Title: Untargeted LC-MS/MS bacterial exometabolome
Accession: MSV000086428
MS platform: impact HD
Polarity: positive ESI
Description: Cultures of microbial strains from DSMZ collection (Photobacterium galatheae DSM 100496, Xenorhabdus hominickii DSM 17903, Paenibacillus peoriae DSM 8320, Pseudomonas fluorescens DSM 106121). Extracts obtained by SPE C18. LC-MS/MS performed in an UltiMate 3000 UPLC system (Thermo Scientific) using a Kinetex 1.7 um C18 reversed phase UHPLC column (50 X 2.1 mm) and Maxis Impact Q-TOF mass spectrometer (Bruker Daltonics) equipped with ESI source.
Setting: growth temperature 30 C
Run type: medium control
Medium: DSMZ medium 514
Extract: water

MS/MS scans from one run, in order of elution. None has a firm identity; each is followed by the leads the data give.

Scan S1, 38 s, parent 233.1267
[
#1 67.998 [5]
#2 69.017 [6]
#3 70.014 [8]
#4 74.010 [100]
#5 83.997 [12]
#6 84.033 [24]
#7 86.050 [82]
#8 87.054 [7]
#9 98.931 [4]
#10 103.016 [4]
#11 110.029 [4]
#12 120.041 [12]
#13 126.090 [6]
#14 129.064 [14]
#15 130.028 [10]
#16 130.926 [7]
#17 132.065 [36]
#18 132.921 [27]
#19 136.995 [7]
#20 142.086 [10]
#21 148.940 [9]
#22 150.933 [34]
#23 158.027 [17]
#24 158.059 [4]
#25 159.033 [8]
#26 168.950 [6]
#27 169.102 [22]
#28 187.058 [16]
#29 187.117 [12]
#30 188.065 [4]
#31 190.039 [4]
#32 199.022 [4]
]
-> No confident formula. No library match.

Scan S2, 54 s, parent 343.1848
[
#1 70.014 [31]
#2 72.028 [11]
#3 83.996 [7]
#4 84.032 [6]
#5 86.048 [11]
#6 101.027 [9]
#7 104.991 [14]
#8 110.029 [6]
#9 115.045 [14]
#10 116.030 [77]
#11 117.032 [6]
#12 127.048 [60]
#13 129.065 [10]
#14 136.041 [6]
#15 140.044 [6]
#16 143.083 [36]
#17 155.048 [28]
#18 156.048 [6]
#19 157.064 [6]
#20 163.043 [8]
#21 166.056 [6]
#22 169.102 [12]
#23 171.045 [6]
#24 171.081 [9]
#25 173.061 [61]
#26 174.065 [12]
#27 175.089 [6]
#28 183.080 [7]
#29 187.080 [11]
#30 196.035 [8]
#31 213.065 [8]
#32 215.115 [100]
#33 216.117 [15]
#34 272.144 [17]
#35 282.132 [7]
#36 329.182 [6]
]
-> Small ions: 169.102 C13H13+, 140.044 C5H6N3O2+. No confident formula. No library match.

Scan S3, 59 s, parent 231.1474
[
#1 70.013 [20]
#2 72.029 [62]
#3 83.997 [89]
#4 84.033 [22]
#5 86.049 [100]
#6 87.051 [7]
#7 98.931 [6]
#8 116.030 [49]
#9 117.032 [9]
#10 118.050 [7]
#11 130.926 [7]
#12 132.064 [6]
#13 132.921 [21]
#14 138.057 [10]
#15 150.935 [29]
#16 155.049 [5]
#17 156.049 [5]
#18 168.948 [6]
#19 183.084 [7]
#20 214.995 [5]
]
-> Small ions: 118.050 C4H8NO3+. No confident formula. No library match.
